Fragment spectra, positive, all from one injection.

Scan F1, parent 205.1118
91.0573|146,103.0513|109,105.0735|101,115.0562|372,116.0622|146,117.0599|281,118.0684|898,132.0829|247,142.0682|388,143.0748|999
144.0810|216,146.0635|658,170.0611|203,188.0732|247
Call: Reads as calcium adduct ion (CaC6H19N3O2+). tR 1.4 min.

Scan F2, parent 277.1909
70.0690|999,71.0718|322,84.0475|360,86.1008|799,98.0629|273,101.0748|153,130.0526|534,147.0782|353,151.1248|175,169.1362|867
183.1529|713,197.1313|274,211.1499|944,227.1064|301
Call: Ion formula probably C16H25N2O2+. Some main peaks are unassigned, so the spectrum may be mixed. tR 2.2 min.

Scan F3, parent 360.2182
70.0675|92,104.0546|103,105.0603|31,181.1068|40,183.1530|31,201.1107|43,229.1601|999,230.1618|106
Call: Ion formula probably C21H30NO4+. A better scan would help confirm this. tR 2.3 min.
Assigned peaks: 229.1601 = C16H21O+; 201.1107 = C10H17O4+

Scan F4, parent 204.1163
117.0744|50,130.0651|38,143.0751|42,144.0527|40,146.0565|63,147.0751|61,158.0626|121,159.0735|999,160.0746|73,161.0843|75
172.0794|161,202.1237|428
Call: Reads as calcium adduct ion (CaC7H20N2O2+). tR 2.7 min.

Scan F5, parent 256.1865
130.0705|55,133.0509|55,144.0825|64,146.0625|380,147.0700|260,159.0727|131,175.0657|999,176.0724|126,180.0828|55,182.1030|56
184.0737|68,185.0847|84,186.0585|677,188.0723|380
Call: Reads as calcium adduct ion (CaC12H28N2O+). tR 4.1 min.

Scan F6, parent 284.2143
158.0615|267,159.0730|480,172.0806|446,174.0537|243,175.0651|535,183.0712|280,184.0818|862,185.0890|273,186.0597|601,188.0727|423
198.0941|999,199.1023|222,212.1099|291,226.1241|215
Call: Reads as calcium adduct ion (CaC14H32N2O+). tR 4.2 min.

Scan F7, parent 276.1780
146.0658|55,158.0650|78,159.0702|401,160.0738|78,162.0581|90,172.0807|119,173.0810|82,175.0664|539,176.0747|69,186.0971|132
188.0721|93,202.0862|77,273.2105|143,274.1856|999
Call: Reads as calcium adduct ion (CaC16H28O+). tR 4.3 min.

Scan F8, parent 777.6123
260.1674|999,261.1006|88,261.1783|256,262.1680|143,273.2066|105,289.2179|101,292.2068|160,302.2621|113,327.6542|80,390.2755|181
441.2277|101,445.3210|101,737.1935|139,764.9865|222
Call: Tentatively the lipid PC 34:1 (C42H82NO8P, [M+NH4]+). tR 7.0 min.
Assigned peaks: 289.2179 = C19H29O2+

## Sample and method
Sample origin: Pseudomonas aeruginosa
Instrument: microTOF LC
Extract: ethyl acetate/methanol
Strain: PA14
Genotype: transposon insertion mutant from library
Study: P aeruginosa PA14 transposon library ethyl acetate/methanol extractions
Tags: proteomics
Accession: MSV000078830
